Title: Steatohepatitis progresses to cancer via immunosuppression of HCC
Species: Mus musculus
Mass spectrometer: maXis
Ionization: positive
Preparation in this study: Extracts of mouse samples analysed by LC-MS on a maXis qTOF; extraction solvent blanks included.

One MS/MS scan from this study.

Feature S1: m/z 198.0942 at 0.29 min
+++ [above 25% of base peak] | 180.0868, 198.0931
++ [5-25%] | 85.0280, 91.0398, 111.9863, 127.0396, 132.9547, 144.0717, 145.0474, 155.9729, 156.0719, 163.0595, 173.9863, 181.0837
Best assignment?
No annotation.
